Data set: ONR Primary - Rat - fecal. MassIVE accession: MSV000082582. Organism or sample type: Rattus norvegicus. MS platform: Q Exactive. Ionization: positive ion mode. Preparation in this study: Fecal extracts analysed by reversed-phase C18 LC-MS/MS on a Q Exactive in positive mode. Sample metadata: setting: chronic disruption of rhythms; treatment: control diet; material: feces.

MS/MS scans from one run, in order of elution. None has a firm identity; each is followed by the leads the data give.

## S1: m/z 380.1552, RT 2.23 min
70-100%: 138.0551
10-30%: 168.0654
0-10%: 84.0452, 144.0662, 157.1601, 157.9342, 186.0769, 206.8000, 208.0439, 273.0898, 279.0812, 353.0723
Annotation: Ion formula probably C15H26NO10+. Class: Organooxygen compounds. Confidence 0.77.
Fragment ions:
- 186.0769 C8H12NO4+
- 168.0654 C8H10NO3+
- 138.0551 C7H8NO2+

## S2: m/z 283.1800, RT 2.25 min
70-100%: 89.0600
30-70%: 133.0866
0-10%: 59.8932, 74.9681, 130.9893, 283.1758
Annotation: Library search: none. Tentative formulas, best first: C10H27N4O3S+, score 0.39. Small ions: 133.0866 C6H13O3+, 89.0600 C4H9O2+. Commonly read as 133.0866 (polyethylene glycol unit), 89.0600 (polyethylene glycol unit), though other structures fit.

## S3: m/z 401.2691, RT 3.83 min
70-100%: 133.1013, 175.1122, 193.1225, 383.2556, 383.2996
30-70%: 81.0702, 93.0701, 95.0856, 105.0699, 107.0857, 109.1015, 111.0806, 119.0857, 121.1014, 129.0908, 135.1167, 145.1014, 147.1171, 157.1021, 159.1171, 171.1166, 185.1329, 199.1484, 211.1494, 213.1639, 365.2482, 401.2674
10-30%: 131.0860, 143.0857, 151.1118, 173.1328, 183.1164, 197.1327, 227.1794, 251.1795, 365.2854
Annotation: Ion formula probably C25H37O4+. Confidence 0.54.
Fragment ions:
- 401.2674 precursor
- 365.2482 C25H33O2+
- 251.1795 C19H23+
- 227.1794 C17H23+
- 213.1639 C16H21+
- 211.1494 C16H19+
- 199.1484 C15H19+
- 197.1327 C15H17+
- 193.1225 C12H17O2+
- 185.1329 C14H17+
- 183.1164 C14H15+
- 175.1122 C12H15O+
- 173.1328 C13H17+
- 171.1166 C13H15+
- 159.1171 C12H15+
- 157.1021 C12H13+
- 151.1118 C10H15O+
- 147.1171 C11H15+
- 145.1014 C11H13+
- 143.0857 C11H11+
- 135.1167 C10H15+
- 133.1013 C10H13+
- 131.0860 C10H11+
- 129.0908 C7H13O2+
- 121.1014 C9H13+
- 119.0857 C9H11+
- 111.0806 C7H11O+
- 109.1015 C8H13+
- 107.0857 C8H11+
- 105.0699 C8H9+
- 95.0856 C7H11+
- 93.0701 C7H9+
- 81.0702 C6H9+
